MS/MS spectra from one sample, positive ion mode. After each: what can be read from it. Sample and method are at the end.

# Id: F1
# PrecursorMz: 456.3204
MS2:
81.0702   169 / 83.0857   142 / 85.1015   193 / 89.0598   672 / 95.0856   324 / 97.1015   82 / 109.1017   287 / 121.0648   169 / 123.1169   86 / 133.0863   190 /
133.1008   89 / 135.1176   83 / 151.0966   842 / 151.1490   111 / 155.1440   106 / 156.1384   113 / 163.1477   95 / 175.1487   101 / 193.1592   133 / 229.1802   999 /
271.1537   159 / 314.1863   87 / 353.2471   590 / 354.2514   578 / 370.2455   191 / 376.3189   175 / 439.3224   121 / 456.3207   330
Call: Low-mass fragments fit 156.1384 C9H18NO+, 151.0966 C6H15O4+, 133.1008 C10H13+, 133.0863 C6H13O3+, 123.1169 C9H15+, 121.0648 C8H9O+, 109.1017 C8H13+, 97.1015 C7H13+, 95.0856 C7H11+, 89.0598 C4H9O2+, 85.1015 C6H13+, 83.0857 C6H11+, 81.0702 C6H9+. Possible markers: 133.0863 (polyethylene glycol unit), 89.0598 (polyethylene glycol unit). No formula scored well. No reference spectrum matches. Retention 11.2 min.

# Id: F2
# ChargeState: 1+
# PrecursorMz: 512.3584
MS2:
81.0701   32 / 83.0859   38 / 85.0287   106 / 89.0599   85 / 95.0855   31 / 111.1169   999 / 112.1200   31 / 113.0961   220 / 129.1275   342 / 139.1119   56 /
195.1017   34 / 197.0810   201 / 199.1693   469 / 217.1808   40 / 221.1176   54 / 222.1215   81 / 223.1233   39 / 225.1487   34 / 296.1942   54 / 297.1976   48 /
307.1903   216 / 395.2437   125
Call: Likely formula C28H46O7 ([M+NH4]+, ion C28H50NO7+). Retention 11.3 min.
Peak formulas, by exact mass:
  395.2437: C22H35O6+
  307.1903: C18H27O4+
  221.1176: C13H17O3+
  217.1808: C12H25O3+
  199.1693: C12H23O2+
  197.0810: C10H13O4+
  139.1119: C9H15O+
  129.1275: C8H17O+
  113.0961: C7H13O+
  111.1169: C8H15+
  85.0287: C4H5O2+

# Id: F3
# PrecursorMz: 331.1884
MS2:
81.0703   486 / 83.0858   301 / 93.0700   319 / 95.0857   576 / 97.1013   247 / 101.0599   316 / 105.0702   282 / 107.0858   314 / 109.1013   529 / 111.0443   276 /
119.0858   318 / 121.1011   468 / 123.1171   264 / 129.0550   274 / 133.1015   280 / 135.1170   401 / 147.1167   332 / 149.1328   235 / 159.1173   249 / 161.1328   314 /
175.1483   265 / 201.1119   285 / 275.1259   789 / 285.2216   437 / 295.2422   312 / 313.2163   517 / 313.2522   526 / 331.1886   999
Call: Ion formula probably C18H28NaO4+. Retention 10.6 min.
Peak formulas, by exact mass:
  331.1886: precursor
  275.1259: C14H20NaO4+
  201.1119: C10H17O4+
  175.1483: C13H19+
  161.1328: C12H17+
  159.1173: C12H15+
  149.1328: C11H17+
  147.1167: C11H15+
  135.1170: C10H15+
  133.1015: C10H13+
  129.0550: C6H9O3+
  123.1171: C9H15+
  121.1011: C9H13+
  119.0858: C9H11+
  111.0443: C6H7O2+
  109.1013: C8H13+
  107.0858: C8H11+
  105.0702: C8H9+
  101.0599: C5H9O2+
  97.1013: C7H13+
  95.0857: C7H11+
  93.0700: C7H9+
  83.0858: C6H11+
  81.0703: C6H9+

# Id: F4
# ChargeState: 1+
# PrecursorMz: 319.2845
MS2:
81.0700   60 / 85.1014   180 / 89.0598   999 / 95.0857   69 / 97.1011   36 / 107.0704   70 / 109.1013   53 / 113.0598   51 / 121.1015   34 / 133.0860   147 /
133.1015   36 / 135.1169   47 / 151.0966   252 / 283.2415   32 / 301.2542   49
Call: [M+H]+ of C18H38O4; probably Triethylene Glycol Monododecyl Ether, CCCCCCCCCCCCOCCOCCOCCO or a near isomer. Class: Organooxygen compounds. Retention 11.3 min.
Chance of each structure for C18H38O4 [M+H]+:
  Triethylene Glycol Monododecyl Ether, CCCCCCCCCCCCOCCOCCOCCO 0.77
  not listed 0.23
Peak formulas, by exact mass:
  151.0966: C6H15O4+
  135.1169: C10H15+
  113.0598: C6H9O2+
  109.1013: C8H13+
  107.0704: C4H11O3+
  95.0857: C7H11+
  85.1014: C6H13+
  81.0700: C6H9+

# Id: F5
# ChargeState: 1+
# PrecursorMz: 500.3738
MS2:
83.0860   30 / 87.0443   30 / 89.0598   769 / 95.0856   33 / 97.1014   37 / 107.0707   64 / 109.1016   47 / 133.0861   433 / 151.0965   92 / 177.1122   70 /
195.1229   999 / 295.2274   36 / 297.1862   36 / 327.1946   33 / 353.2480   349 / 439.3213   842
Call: Ion formula C31H50NO4+; adduct and structure open. This scan alone may not settle the call. Retention 11.2 min.
Peak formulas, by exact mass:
  439.3213: C29H43O3+
  353.2480: C24H33O2+
  151.0965: C6H15O4+
  109.1016: C8H13+
  107.0707: C4H11O3+

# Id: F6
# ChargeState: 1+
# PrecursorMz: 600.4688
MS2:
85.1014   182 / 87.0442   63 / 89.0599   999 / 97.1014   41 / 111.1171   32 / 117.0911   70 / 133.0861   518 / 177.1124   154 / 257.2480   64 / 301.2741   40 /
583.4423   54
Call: [M+NH4]+ of C30H62O10; a weak lead is CCCCCCCCCCOCC(C)OCC(C)OCCOCCOCCOCCOCCOCCOCCO or something close to it. Class: Organooxygen compounds. Retention 10.9 min.
Chance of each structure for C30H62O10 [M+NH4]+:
  CCCCCCCCCCOCC(C)OCC(C)OCCOCCOCCOCCOCCOCCOCCO 0.50
  Polidocanol, CCCCCCCCCCCCOCCOCCOCCOCCOCCOCCOCCOCCOCCO 0.03
  not listed 0.47
Peak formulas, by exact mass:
  583.4423: C30H63O10+
  257.2480: C16H33O2+
  177.1124: C8H17O4+
  133.0861: C6H13O3+
  117.0911: C6H13O2+
  97.1014: C7H13+
  89.0599: C4H9O2+
  87.0442: C4H7O2+
  85.1014: C6H13+

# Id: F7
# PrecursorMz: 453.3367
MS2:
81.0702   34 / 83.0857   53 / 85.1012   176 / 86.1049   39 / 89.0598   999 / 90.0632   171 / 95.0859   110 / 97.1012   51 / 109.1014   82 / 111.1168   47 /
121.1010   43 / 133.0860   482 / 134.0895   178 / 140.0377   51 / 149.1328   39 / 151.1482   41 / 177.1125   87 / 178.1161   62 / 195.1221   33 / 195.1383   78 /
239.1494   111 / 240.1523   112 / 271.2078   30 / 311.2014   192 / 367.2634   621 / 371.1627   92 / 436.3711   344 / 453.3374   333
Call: Ion formula probably C30H45O3+. This scan alone may not settle the call. Retention 11.4 min.
Peak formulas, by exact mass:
  453.3374: precursor
  367.2634: C25H35O2+
  311.2014: C21H27O2+
  195.1383: C12H19O2+
  151.1482: C11H19+
  121.1010: C9H13+
  111.1168: C8H15+
  109.1014: C8H13+
  97.1012: C7H13+
  95.0859: C7H11+
  85.1012: C6H13+
  83.0857: C6H11+

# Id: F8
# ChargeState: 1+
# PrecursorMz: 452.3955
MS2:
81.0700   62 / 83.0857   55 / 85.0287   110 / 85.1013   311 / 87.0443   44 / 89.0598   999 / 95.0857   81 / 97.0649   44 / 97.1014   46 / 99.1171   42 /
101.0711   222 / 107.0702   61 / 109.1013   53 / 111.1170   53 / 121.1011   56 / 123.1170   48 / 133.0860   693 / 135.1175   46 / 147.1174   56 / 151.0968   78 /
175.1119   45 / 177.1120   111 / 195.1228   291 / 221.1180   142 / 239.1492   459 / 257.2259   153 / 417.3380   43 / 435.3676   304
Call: [M+NH4]+ of C24H50O6; a weak lead is CCCCCCCCCCCCCCOCCOCCOCCOCCOCCO or something close to it. Class: Organooxygen compounds. Retention 11.1 min.
Chance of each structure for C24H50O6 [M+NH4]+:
  CCCCCCCCCCCCCCOCCOCCOCCOCCOCCO 0.62
  not listed 0.38
Peak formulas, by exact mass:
  435.3676: C24H51O6+
  239.1492: C10H23O6+
  195.1228: C8H19O5+
  175.1119: C12H15O+
  151.0968: C6H15O4+
  147.1174: C11H15+
  135.1175: C10H15+
  123.1170: C9H15+
  121.1011: C9H13+
  111.1170: C8H15+
  109.1013: C8H13+
  107.0702: C4H11O3+
  99.1171: C7H15+
  97.1014: C7H13+
  97.0649: C6H9O+
  95.0857: C7H11+
  87.0443: C4H7O2+
  85.1013: C6H13+
  85.0287: C4H5O2+
  83.0857: C6H11+
  81.0700: C6H9+

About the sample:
Source given for the study: environmental samples
Instrument: Q Exactive
Extract: solid phase extraction (PPL), methanol
Material: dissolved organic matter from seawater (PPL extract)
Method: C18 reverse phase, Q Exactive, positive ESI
Project: Lab ETNP 2017 and 2018
